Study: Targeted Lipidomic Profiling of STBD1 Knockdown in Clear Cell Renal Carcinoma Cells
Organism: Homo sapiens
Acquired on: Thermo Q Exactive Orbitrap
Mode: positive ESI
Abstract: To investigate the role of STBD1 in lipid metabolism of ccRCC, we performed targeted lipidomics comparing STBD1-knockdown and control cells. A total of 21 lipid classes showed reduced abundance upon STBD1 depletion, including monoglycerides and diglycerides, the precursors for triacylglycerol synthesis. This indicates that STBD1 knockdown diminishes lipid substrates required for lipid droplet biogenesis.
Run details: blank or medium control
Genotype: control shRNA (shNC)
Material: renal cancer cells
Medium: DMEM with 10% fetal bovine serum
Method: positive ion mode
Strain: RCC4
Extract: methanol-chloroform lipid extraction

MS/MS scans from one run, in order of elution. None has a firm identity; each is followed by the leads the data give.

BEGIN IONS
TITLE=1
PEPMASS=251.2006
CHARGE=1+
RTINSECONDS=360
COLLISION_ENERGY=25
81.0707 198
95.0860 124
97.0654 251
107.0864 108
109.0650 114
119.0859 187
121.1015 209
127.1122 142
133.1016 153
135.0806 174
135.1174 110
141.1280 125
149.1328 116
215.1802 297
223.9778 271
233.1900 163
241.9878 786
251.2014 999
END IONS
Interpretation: Ion formula C16H27O2+; adduct and structure open. (p = 0.91).
Fragment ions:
- 81.0707 = C6H9+ (C10H18O2 lost)
- 95.0860 = C7H11+ (C9H16O2 lost)
- 97.0654 = C6H9O+ (C10H18O lost)
- 107.0864 = C8H11+ (C8H16O2 lost)
- 109.0650 = C7H9O+ (C9H18O lost)
- 119.0859 = C9H11+ (C7H16O2 lost)
- 121.1015 = C9H13+ (C7H14O2 lost)
- 127.1122 = C8H15O+ (C8H12O lost)
- 133.1016 = C10H13+ (C6H14O2 lost)
- 135.0806 = C9H11O+ (C7H16O lost)
- 135.1174 = C10H15+ (C6H12O2 lost)
- 141.1280 = C9H17O+ (C7H10O lost)
- 149.1328 = C11H17+ (C5H10O2 lost)
- 215.1802 = C16H23+ (2 H2O lost)
- 251.2014 = precursor

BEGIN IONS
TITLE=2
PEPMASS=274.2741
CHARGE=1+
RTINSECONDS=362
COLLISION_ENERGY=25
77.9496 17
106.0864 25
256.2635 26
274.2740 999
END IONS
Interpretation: Ion formula probably C16H36NO2+. A better scan would help confirm this.

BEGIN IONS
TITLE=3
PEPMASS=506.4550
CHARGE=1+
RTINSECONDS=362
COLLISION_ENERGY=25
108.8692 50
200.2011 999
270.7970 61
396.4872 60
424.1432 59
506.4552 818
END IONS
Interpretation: Ion formula probably C30H61NNaO3+. This ion alone may not settle the call. (p = 0.78).
Fragment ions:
- 200.2011 = C12H26NO+
- 506.4552 = precursor

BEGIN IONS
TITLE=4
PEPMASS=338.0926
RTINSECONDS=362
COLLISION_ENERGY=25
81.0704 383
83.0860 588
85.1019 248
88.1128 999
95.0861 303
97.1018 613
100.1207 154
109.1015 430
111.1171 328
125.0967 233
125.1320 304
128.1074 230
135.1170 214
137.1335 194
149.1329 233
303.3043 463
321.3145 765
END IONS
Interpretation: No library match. No formula scored well. Fragments with one fitting formula: 137.1335 C10H17+, 135.1170 C10H15+, 128.1074 C7H14NO+, 125.0967 C8H13O+, 111.1171 C8H15+, 109.1015 C8H13+, 97.1018 C7H13+, 95.0861 C7H11+, 88.1128 C5H14N+, 85.1019 C6H13+, 83.0860 C6H11+, 81.0704 C6H9+. The spectrum may be mixed.

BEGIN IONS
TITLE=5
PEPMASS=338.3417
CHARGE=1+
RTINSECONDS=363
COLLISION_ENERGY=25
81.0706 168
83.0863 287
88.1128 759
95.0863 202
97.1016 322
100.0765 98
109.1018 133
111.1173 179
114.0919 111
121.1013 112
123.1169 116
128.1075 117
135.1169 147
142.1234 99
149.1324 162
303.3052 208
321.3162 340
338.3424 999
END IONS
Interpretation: C22H44NO+; most likely C22H43NO as [M+H]+. No structure assigned. Likely class: Fatty Acyls. (p = 0.92).
Fragment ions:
- 81.0706 = C6H9+
- 83.0863 = C6H11+
- 88.1128 = C5H14N+
- 95.0863 = C7H11+
- 97.1016 = C7H13+
- 100.0765 = C5H10NO+
- 109.1018 = C8H13+
- 111.1173 = C8H15+
- 114.0919 = C6H12NO+
- 121.1013 = C9H13+
- 123.1169 = C9H15+
- 128.1075 = C7H14NO+
- 135.1169 = C10H15+
- 142.1234 = C8H16NO+ (C14H28 lost)
- 149.1324 = C11H17+ (C11H27NO lost)
- 303.3052 = C22H39+ (H2O + NH3 lost)
- 321.3162 = C22H41O+ (NH3 lost)
- 338.3424 = precursor

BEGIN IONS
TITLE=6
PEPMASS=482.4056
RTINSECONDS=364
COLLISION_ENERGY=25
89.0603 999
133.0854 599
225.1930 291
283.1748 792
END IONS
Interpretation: Ion formula C25H56NO7+; adduct and structure open. A better scan would help confirm this.

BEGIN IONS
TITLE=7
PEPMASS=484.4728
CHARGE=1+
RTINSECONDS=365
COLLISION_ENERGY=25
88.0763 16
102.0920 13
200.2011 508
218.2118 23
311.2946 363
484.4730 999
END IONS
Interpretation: Ion formula probably C30H62NO3+. A better scan would help confirm this. (p = 0.86).
Fragment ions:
- 200.2011 = C12H26NO+
- 218.2118 = C12H28NO2+
- 484.4730 = precursor

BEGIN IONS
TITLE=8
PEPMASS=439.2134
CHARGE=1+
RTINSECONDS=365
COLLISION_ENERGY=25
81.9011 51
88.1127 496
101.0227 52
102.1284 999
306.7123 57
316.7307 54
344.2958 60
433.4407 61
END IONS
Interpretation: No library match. Tentative formulas, best first: C27H27N4O2+ (62% of fragment height). Fragments with one fitting formula: 102.1284 C6H16N+, 88.1127 C5H14N+.

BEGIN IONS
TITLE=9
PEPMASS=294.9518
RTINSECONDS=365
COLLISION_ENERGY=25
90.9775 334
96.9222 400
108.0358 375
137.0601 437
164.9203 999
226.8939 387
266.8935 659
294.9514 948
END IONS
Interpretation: Reads as inorganic or metal-containing ion. (p = 0.80)

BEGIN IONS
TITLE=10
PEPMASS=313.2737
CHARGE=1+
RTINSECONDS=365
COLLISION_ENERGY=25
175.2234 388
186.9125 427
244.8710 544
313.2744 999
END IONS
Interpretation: Ion formula C19H37O3+; adduct and structure open. A better scan would help confirm this. Some main peaks are unassigned, so the spectrum may be mixed.

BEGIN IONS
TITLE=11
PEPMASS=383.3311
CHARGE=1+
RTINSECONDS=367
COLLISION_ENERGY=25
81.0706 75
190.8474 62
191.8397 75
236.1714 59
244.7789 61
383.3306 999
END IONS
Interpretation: Ion formula probably C27H43O+.

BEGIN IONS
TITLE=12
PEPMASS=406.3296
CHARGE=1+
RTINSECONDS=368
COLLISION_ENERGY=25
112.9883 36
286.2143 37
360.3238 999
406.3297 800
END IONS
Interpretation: Ion formula probably C23H45NNaO3+.

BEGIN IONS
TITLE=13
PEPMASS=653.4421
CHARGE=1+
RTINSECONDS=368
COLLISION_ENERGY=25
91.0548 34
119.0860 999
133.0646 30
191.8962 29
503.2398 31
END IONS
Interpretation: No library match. Tentative formulas, best first: C40H61O7+ (70% of fragment height). Top candidate: [M+H]+ of C40H60O7. Fragments with one fitting formula: 119.0860 C9H11+.

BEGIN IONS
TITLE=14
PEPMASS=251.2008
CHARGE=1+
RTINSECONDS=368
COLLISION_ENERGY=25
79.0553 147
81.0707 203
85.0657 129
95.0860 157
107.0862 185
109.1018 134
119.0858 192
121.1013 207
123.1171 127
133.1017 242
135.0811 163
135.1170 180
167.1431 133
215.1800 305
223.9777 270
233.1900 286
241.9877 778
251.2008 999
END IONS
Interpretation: Ion formula C16H27O2+; adduct and structure open. (p = 0.91).
Fragment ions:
- 79.0553 = C6H7+ (C10H20O2 lost)
- 81.0707 = C6H9+ (C10H18O2 lost)
- 85.0657 = C5H9O+ (C11H18O lost)
- 95.0860 = C7H11+ (C9H16O2 lost)
- 107.0862 = C8H11+ (C8H16O2 lost)
- 109.1018 = C8H13+ (C8H14O2 lost)
- 119.0858 = C9H11+ (C7H16O2 lost)
- 121.1013 = C9H13+ (C7H14O2 lost)
- 123.1171 = C9H15+ (C7H12O2 lost)
- 133.1017 = C10H13+ (C6H14O2 lost)
- 135.0811 = C9H11O+ (C7H16O lost)
- 135.1170 = C10H15+ (C6H12O2 lost)
- 167.1431 = C11H19O+ (C5H8O lost)
- 215.1800 = C16H23+ (2 H2O lost)
- 251.2008 = precursor

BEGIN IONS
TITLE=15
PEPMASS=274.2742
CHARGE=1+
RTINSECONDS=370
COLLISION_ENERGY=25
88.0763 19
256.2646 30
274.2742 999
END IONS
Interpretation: Ion formula C16H36NO2+; adduct and structure open. A better scan would help confirm this. (p = 0.96).
Candidates, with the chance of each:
- 0.30 Palmitic acid, CCCCCCCCCCCCCCCC(=O)O as [M+NH4]+
- 0.12 Lauryldiethanolamine, CCCCCCCCCCCCN(CCO)CCO as [M+H]+
- 0.58 not listed
Fragment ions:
- 88.0763 = C4H10NO+ (C12H26O lost)
- 256.2646 = C16H34NO+ (H2O lost)
- 274.2742 = precursor

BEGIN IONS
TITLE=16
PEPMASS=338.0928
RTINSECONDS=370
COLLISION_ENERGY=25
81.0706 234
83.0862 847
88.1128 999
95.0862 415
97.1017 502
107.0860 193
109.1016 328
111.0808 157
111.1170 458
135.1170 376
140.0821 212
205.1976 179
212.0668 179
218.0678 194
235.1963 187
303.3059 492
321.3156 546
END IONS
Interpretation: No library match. No formula scored well. Fragments with one fitting formula: 140.0821 C6H10N3O+, 135.1170 C10H15+, 111.1170 C8H15+, 111.0808 C7H11O+, 109.1016 C8H13+, 107.0860 C8H11+, 97.1017 C7H13+, 95.0862 C7H11+, 88.1128 C5H14N+, 83.0862 C6H11+, 81.0706 C6H9+. The spectrum may be mixed.

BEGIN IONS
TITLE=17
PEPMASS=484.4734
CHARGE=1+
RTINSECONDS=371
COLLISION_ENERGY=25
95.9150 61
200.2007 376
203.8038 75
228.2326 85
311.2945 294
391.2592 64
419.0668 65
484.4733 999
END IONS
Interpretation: Ion formula probably C30H62NO3+. A better scan would help confirm this.

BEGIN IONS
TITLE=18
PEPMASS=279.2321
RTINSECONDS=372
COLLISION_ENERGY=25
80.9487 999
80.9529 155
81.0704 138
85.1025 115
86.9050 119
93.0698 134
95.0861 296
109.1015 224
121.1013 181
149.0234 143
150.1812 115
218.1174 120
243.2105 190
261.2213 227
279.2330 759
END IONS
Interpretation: Ion formula C18H31O2+; adduct and structure open. A better scan would help confirm this. The spectrum may be mixed.

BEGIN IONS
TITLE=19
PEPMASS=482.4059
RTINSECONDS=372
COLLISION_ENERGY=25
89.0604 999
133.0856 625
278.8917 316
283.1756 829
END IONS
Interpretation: Ion formula C25H56NO7+; adduct and structure open. A better scan would help confirm this.

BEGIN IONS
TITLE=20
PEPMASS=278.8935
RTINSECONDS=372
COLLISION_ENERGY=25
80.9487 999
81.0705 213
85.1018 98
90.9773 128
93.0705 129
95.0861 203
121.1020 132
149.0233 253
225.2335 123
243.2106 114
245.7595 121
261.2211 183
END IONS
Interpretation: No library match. No formula scored well. The spectrum may be mixed.

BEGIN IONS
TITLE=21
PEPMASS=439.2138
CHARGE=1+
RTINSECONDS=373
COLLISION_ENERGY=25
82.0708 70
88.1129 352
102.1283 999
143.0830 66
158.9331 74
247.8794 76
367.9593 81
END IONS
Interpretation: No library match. No formula scored well. Fragments with one fitting formula: 102.1283 C6H16N+, 88.1129 C5H14N+.

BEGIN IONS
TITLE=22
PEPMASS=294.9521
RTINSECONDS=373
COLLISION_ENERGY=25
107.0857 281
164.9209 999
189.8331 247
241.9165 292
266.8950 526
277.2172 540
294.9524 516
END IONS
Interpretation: Reads as inorganic or metal-containing ion. A better scan would help confirm this. (p = 0.78) The spectrum may be mixed.

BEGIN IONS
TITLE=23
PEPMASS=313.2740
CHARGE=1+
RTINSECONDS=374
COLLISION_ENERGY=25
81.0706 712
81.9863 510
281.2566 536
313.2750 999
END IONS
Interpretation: Ion formula probably C19H37O3+.

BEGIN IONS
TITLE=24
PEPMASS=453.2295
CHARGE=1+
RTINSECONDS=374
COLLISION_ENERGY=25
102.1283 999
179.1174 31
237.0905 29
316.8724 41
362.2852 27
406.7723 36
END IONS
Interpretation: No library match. No formula scored well. Fragments with one fitting formula: 102.1283 C6H16N+.

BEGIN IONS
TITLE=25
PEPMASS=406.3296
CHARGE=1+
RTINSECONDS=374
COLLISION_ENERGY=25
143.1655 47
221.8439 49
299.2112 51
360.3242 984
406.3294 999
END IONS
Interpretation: Ion formula probably C23H45NNaO3+.
